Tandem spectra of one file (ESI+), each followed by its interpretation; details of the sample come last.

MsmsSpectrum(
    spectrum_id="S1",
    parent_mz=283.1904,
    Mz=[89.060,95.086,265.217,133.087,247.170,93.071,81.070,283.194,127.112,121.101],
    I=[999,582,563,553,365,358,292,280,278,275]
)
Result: Neutral losses: 2 H2O to 247.170. Tentative composition C16H27O4+. Estimated probability 0.55. The spectrum may be mixed. RT 1398 s. Collision energy 25.

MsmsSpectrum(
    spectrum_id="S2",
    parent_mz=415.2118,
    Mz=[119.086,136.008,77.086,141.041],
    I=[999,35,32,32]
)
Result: Tentative composition C24H31O6+. Estimated probability 0.77. RT 1387 s. Collision energy 25.
Possible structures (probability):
  Schizandrin, COc1cc2c(c(OC)c1OC)-c1c(cc(OC)c(OC)c1OC)CC(C)(O)C(C)C2 as [M+H-H2O]+, p=0.30
  Dimethyldibenzylidene sorbitol, Cc1ccc(C2OC3COC(c4ccc(C)c(C)c4)OC3C(C(O)CO)O2)cc1C as [M+H]+, p=0.08
  CCc1ccc(C2OC3COC(c4ccc(CC)cc4)OC3C(C(O)CO)O2)cc1 as [M+H]+, p=0.03
  something else, p=0.59

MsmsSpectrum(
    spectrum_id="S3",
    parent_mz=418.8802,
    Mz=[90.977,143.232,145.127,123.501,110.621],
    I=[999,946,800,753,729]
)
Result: Likely inorganic or metal-containing ion. This scan alone may not settle the call. Estimated probability 0.78. RT 1395 s. Collision energy 25.

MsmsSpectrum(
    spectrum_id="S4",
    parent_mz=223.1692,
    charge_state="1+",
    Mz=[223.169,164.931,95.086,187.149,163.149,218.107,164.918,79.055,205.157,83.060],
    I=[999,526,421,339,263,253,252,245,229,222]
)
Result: Neutral losses: 2 H2O to 187.149, C2H4O2 to 163.149. Tentative composition C14H23O2+. RT 1403 s. Collision energy 25.

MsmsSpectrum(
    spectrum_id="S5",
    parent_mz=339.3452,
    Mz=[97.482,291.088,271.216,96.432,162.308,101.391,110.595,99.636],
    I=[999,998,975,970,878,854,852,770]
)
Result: Composition C22H44NO+; not identified further. What was isolated is the M+1 isotope of that ion. RT 1398 s. Collision energy 25.

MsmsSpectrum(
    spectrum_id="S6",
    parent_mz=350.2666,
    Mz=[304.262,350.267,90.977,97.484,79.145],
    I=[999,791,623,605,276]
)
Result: Neutral losses: CH2O2 to 304.262. [M+Na]+ of C19H37NO3; a weak lead is 4-hydroxy-1-tetradecylpyrrolidine-2-carboxylic acid, CCCCCCCCCCCCCCN1CC(O)CC1C(=O)O or something close to it. RT 1406 s. Collision energy 25.

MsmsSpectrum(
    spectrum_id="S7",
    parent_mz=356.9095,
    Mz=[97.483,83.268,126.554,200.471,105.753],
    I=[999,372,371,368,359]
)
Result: Likely inorganic or metal-containing ion. This scan alone may not settle the call. Estimated probability 0.78. RT 1387 s. Collision energy 25.

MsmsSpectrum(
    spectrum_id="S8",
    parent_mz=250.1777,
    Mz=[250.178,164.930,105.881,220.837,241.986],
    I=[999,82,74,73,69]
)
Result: Composition C13H25NNaO2+; not identified further. Another ion of the same compound would help confirm this. RT 1402 s. Collision energy 25.

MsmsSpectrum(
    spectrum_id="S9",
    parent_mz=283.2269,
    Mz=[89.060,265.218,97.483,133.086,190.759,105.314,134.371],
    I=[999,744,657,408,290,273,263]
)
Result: Neutral losses: H2O to 265.218. Tentative composition C17H31O3+. Estimated probability 0.74. The spectrum may be mixed. RT 1390 s. Collision energy 25.

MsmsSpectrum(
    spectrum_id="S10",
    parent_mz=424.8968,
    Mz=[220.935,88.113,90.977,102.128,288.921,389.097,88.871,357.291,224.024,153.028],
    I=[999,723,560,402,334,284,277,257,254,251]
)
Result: Likely inorganic or metal-containing ion. Estimated probability 0.80. The spectrum may be mixed. RT 1400 s. Collision energy 25.

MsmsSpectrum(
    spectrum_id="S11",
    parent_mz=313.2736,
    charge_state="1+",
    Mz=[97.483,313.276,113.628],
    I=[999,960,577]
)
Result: Tentative composition C19H37O3+. This scan alone may not settle the call. Much of the strong signal is not assigned to this ion. The spectrum may be mixed. RT 1403 s. Collision energy 25.

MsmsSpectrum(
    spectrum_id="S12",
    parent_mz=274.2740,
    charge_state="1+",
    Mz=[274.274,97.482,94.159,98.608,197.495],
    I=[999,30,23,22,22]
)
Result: Composition C16H36NO2+; not identified further. This scan alone may not settle the call. RT 1391 s. Collision energy 25.

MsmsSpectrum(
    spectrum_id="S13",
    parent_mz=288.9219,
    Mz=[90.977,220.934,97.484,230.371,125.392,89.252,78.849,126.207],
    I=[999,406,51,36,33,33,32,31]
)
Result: Likely inorganic or metal-containing ion. This scan alone may not settle the call. Estimated probability 0.78. RT 1399 s. Collision energy 25.

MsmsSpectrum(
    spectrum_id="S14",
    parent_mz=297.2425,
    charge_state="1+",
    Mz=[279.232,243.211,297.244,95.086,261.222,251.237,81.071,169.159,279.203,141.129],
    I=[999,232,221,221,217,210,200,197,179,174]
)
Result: Neutral losses: 2 H2O to 261.222, CH2O2 to 251.237, 3 H2O to 243.211. Composition C18H33O3+; not identified further. Estimated probability 1.00. RT 1382 s. Collision energy 25.

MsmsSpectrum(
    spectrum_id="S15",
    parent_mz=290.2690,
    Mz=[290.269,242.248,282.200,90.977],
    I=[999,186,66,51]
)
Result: Tentative composition C16H36NO3+. Estimated probability 0.81. RT 1394 s. Collision energy 25.

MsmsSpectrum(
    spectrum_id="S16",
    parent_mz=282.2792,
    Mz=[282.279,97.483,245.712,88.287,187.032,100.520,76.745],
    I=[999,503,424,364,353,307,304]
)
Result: Tentative composition C18H36NO+. This scan alone may not settle the call. Much of the strong signal is not assigned to this ion. RT 1390 s. Collision energy 25.

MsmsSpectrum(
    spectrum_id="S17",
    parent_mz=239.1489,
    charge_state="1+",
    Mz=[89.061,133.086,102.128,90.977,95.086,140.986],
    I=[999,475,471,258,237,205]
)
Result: Likely pentaethylene glycol, OCCOCCOCCOCCOCCO (C10H22O6, [M+H]+). Estimated probability 0.72. The spectrum may be mixed. RT 1389 s. Collision energy 25.
Possible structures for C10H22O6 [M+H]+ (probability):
  pentaethylene glycol, OCCOCCOCCOCCOCCO, p=0.72
  something else, p=0.28

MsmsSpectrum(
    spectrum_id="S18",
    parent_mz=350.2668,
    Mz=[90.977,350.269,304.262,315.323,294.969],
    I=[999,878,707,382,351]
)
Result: Neutral losses: CH2O2 to 304.262. Tentative composition C19H37NNaO3+. This scan alone may not settle the call. Much of the strong signal is not assigned to this ion. RT 1397 s. Collision energy 25.

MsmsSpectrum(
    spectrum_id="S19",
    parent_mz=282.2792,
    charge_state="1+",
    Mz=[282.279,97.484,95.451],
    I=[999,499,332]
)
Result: Tentative composition C18H36NO+. This scan alone may not settle the call. RT 1407 s. Collision energy 25.

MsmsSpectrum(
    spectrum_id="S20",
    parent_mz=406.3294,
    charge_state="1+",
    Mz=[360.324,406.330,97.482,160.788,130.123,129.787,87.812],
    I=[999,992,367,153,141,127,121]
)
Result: Tentative composition C23H45NNaO3+. This scan alone may not settle the call. RT 1388 s. Collision energy 25.

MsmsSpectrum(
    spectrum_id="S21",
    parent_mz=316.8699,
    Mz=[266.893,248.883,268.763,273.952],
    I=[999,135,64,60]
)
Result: Likely inorganic or metal-containing ion. Estimated probability 0.65. RT 1392 s. Collision energy 25.

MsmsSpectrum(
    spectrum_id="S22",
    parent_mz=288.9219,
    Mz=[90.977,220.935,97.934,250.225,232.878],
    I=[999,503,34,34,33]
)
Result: Likely inorganic or metal-containing ion. Estimated probability 0.65. RT 1406 s. Collision energy 25.

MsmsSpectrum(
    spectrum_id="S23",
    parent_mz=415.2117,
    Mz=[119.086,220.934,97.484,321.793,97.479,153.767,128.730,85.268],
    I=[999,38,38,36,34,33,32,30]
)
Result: Tentative composition C24H31O6+. Estimated probability 0.76. RT 1403 s. Collision energy 25.
Possible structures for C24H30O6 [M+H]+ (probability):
  Dimethyldibenzylidene sorbitol, Cc1ccc(C2OC3COC(c4ccc(C)c(C)c4)OC3C(C(O)CO)O2)cc1C, p=0.28
  CCc1ccc(C2OC3COC(c4ccc(CC)cc4)OC3C(C(O)CO)O2)cc1, p=0.06
  something else, p=0.66

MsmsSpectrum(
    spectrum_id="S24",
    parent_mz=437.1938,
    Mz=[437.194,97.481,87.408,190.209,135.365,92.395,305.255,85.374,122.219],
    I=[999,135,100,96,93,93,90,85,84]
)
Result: Tentative composition C24H30NaO6+. Another ion of the same compound would help confirm this. RT 1396 s. Collision energy 25.

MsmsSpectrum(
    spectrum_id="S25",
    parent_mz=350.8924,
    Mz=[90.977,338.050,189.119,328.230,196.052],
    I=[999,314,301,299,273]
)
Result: Likely inorganic or metal-containing ion. This scan alone may not settle the call. Estimated probability 0.78. RT 1400 s. Collision energy 25.

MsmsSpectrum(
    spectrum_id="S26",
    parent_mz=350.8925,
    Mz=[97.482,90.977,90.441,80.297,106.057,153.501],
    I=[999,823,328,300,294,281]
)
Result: Likely inorganic or metal-containing ion. This scan alone may not settle the call. Estimated probability 0.78. RT 1392 s. Collision energy 25.

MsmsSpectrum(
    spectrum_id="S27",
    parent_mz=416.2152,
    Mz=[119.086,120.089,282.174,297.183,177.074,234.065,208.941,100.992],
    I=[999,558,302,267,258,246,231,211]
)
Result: Tentative composition C24H31O6+. What was isolated is the M+1 isotope of that ion. RT 1386 s. Collision energy 25.

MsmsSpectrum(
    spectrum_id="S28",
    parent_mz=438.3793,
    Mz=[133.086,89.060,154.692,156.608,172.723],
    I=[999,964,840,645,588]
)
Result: Tentative composition C23H52NO6+. This scan alone may not settle the call. RT 1394 s. Collision energy 25.

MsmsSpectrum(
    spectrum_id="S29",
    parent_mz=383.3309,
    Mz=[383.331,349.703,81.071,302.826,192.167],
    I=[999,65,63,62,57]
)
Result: Tentative composition C27H43O+. This scan alone may not settle the call. RT 1393 s. Collision energy 25.

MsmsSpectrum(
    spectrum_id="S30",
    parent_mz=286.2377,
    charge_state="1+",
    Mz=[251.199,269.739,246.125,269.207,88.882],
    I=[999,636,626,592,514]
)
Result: Composition C16H32NO3+; not identified further. This scan alone may not settle the call. RT 1402 s. Collision energy 25.

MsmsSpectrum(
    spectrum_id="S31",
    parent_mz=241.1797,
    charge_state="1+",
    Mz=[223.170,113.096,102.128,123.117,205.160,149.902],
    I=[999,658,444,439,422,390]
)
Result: Neutral losses: H2O to 223.170, 2 H2O to 205.160. Tentative composition C14H25O3+. Estimated probability 0.85. RT 1381 s. Collision energy 25.

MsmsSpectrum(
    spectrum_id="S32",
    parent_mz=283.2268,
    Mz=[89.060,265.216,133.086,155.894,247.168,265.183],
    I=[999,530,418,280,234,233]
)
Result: Tentative composition C17H31O3+. This scan alone may not settle the call. Estimated probability 0.83. The spectrum may be mixed. RT 1382 s. Collision energy 25.

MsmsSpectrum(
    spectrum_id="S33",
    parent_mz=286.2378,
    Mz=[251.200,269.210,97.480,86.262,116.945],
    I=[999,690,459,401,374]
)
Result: Tentative composition C16H32NO3+. RT 1394 s. Collision energy 25.

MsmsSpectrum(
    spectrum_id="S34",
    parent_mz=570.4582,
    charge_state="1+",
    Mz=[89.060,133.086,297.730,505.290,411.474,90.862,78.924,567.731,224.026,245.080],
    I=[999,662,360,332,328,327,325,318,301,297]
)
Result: Tentative composition C29H64NO9+. This scan alone may not settle the call. RT 1383 s. Collision energy 25.

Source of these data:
Sample origin: Homo sapiens
Acquired on: Thermo Q Exactive Orbitrap
Sample metadata: blank or medium control
Sample metadata: extract: methanol-chloroform lipid extraction; genotype: control shRNA (shNC); strain: RCC4; medium: DMEM with 10% fetal bovine serum; material: renal cancer cells; method: positive ion mode
Title: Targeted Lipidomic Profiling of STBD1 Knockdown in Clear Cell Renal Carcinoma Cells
